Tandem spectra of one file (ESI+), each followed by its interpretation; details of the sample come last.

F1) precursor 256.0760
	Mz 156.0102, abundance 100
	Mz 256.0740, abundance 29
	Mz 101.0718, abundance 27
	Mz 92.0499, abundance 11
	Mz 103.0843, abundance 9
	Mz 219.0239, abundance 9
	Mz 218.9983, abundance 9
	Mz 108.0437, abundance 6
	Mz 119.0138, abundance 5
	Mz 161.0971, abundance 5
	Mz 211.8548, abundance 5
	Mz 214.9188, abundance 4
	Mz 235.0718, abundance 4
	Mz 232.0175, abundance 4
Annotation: Small ions: 101.0718 C4H9N2O+, 92.0499 C6H6N+. Retention 0.6 min.

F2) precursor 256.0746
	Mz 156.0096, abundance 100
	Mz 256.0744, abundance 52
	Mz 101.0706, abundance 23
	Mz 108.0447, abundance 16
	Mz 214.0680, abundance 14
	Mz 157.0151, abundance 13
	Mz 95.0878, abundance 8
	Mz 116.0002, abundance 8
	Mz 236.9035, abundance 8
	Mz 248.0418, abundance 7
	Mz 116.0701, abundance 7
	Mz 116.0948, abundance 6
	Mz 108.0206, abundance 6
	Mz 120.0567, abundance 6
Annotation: Ion formula probably C10H14N3O3S+. A better scan would help confirm this. Some main peaks are unassigned, so the spectrum may be mixed. Retention 0.6 min.

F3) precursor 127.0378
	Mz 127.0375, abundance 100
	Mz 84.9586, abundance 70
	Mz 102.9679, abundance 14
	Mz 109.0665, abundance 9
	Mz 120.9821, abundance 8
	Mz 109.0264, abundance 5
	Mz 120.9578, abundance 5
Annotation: Likely inorganic or metal-containing ion. Estimated probability 0.80. Retention 0.7 min.

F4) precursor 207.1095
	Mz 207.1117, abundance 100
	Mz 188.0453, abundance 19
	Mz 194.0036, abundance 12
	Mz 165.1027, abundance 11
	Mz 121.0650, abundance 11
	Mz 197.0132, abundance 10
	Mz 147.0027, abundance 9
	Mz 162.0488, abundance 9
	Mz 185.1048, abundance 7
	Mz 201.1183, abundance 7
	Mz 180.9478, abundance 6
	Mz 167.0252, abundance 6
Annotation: Ion formula probably C9H16N2NaO2+. Another ion of the same compound would help confirm this. Retention 0.7 min.

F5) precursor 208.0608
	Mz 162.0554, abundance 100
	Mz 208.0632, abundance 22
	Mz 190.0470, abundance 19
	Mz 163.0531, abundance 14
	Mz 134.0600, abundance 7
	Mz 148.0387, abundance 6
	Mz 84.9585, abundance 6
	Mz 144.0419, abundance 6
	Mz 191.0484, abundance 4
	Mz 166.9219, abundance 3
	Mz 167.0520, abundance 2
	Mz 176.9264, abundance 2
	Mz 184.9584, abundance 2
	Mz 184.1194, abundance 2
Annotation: Likely formula C10H9NO4 ([M+H]+, ion C10H10NO4+). A better scan would help confirm this. Estimated probability 0.92. Retention 1.5 min.
Peak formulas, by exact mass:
134.0600: C8H8NO+
148.0387: C8H6NO2+
162.0554: C9H8NO2+

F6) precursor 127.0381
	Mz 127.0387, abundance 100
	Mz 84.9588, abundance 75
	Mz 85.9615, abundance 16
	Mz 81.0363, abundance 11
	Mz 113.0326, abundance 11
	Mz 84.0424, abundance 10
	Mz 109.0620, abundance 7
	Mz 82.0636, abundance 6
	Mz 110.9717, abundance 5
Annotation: Ion formula probably C6H7O3+. A better scan would help confirm this. Some main peaks are unassigned, so the spectrum may be mixed. Retention 1.6 min.

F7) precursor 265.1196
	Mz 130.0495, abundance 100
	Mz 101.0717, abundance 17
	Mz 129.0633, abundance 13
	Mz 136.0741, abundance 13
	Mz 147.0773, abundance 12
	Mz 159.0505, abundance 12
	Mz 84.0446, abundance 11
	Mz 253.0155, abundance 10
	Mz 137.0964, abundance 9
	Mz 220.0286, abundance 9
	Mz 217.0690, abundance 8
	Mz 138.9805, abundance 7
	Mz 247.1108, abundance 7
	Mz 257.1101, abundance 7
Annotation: [M+H]+ of C13H16N2O4; a weak lead is Phenylacetylglutamine, NC(=O)CCC(NC(=O)Cc1ccccc1)C(=O)O or something close to it. Estimated probability 0.57. Retention 1.7 min.
Peak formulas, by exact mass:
84.0446: C4H6NO+
101.0717: C4H9N2O+
130.0495: C5H8NO3+
137.0964: C9H13O+
147.0773: C5H11N2O3+
Ranked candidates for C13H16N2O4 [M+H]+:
Phenylacetylglutamine, NC(=O)CCC(NC(=O)Cc1ccccc1)C(=O)O: 0.33
none of these: 0.67

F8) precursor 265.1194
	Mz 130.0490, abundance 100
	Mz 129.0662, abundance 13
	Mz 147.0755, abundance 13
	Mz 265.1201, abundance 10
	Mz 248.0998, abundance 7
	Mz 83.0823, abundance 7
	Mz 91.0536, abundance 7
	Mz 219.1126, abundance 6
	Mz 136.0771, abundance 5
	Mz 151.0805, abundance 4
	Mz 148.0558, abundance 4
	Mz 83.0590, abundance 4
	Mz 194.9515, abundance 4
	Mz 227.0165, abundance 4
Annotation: Tentatively Phenylacetylglutamine, NC(=O)CCC(NC(=O)Cc1ccccc1)C(=O)O (C13H16N2O4, [M+H]+). A better scan would help confirm this. Estimated probability 0.50. Retention 1.7 min.
Peak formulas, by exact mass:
91.0536: C7H7+
129.0662: C5H9N2O2+
130.0490: C5H8NO3+
147.0755: C5H11N2O3+
219.1126: C12H15N2O2+
265.1201: C13H17N2O4+ (precursor)
Ranked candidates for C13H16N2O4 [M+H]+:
Phenylacetylglutamine, NC(=O)CCC(NC(=O)Cc1ccccc1)C(=O)O: 0.50
none of these: 0.50

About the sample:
Source: Homo sapiens
Instrument: impact
Study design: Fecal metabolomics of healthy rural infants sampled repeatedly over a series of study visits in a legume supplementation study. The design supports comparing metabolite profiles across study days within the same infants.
This injection: time: day 12; extract: ethanol-water (9:1); clinical group: healthy; material: feces; method: C18 reverse phase, ESI positive, Maxis Impact HD
Project: Malawi Legume Study
